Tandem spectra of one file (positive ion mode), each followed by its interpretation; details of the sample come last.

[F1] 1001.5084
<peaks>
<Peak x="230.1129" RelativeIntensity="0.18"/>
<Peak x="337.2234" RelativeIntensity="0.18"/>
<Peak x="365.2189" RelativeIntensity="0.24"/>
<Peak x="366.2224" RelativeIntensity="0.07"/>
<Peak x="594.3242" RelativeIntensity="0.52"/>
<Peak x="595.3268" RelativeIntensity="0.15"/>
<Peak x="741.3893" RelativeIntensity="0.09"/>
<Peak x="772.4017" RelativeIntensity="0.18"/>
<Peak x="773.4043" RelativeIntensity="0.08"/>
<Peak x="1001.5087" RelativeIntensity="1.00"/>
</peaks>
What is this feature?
[M+H]+ of C50H68N10O12; a weak lead is CCC(C)C(NC(=O)C1CCCN1C(=O)CNC(=O)C1CCCN1C(=O)C(Cc1ccccc1)NC(=O)C1CCCN1C(=O)C(N)Cc1ccc(O)cc1)C(=O)N1CCCC1C(=O)NC(CC(N)=O)C(=O)O or something close to it. Likely class: Carboxylic acids and derivatives. Eluted at 4.8 min.
Structure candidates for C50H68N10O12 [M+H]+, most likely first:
  CCC(C)C(NC(=O)C1CCCN1C(=O)CNC(=O)C1CCCN1C(=O)C(Cc1ccccc1)NC(=O)C1CCCN1C(=O)C(N)Cc1ccc(O)cc1)C(=O)N1CCCC1C(=O)NC(CC(N)=O)C(=O)O (0.38)
  none of these (0.62)

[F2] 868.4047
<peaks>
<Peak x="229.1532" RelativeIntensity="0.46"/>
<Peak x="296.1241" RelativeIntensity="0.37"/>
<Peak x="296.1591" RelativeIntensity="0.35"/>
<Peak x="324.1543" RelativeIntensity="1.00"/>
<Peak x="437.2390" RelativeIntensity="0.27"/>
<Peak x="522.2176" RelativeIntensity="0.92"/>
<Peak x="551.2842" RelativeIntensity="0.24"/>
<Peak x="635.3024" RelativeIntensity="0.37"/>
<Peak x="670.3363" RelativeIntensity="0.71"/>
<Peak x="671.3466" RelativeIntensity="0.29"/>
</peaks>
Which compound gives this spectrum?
Assigned ions: 296.1241 C14H14N7O+, 229.1532 C11H21N2O3+. Ion formula probably C37H58N9O15+. Eluted at 4.8 min.

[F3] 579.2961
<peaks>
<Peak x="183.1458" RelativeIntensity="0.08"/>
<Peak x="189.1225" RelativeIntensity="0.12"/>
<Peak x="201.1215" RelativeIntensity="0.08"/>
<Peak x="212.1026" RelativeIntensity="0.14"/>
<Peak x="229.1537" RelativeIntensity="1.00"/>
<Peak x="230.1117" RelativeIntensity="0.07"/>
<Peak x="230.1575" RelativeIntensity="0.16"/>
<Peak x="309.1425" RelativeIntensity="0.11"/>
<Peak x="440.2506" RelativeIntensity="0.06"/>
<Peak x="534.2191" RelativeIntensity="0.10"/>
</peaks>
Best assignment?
No formula scored well. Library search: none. Eluted at 4.8 min.

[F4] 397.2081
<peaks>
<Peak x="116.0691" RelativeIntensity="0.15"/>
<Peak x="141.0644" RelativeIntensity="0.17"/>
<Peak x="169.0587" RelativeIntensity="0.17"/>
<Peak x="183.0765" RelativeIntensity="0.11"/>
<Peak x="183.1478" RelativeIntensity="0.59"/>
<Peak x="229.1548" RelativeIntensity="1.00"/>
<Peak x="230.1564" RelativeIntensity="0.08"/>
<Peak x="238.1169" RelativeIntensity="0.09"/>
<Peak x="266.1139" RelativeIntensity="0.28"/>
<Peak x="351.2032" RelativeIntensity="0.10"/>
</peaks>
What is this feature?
Assigned ions: 238.1169 C11H16N3O3+, 183.1478 C10H19N2O+, 141.0644 C6H9N2O2+, 116.0691 C5H10NO2+. C18H29N4O6+; most likely C18H28N4O6 as [M+H]+. No structure assigned. Eluted at 4.9 min.

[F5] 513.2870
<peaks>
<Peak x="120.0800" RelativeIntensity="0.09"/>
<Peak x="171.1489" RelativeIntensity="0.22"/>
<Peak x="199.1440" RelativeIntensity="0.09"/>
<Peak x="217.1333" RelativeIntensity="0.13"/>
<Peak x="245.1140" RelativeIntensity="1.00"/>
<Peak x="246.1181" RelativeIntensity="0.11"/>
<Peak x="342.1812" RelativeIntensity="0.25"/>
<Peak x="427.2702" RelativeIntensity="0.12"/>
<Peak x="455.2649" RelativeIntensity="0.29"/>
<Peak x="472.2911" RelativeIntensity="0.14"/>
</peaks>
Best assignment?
By mass alone: 171.1489 C9H19N2O+, 120.0800 C8H10N+. No formula scored well. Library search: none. Eluted at 4.9 min.

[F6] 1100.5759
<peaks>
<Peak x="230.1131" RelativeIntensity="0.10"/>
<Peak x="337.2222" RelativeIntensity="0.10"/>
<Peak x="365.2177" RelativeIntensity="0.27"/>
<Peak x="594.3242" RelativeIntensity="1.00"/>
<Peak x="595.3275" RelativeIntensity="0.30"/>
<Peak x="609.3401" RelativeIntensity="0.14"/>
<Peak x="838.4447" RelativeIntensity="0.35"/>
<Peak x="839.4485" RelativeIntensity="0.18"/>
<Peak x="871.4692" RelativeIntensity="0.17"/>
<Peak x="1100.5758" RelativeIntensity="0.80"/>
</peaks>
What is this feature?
Composition C55H78N11O13+; not identified further. Eluted at 4.9 min.

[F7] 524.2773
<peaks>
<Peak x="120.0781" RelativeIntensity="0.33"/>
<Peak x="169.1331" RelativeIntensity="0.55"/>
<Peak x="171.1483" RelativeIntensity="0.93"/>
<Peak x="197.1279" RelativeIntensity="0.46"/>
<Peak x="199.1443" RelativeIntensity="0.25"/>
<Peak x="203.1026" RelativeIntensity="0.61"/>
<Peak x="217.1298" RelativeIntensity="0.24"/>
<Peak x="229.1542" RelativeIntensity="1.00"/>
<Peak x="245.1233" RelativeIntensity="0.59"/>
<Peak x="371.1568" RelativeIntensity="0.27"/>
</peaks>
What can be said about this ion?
By mass alone: 171.1483 C9H19N2O+, 169.1331 C9H17N2O+. No formula scored well. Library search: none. Eluted at 4.9 min.

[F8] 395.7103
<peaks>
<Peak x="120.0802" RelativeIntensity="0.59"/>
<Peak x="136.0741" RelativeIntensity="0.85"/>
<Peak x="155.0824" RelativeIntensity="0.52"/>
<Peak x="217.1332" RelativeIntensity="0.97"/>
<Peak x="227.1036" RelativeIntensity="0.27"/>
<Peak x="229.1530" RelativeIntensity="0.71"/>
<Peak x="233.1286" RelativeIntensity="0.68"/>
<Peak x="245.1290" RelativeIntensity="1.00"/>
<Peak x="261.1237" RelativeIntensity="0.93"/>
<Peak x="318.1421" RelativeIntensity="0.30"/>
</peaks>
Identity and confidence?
By mass alone: 120.0802 C8H10N+. No formula scored well. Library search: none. Eluted at 5.0 min.

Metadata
Organism: Cutibacterium acnes
Acquired on: maXis
Extract: methanol-water (4:1)
Medium: BHI broth, anaerobic
Material: culture supernatant
Strain: KPA171202
Time: day 9
Treatment: monoculture
Dataset: C.acnes and S.aureus BHI coculture
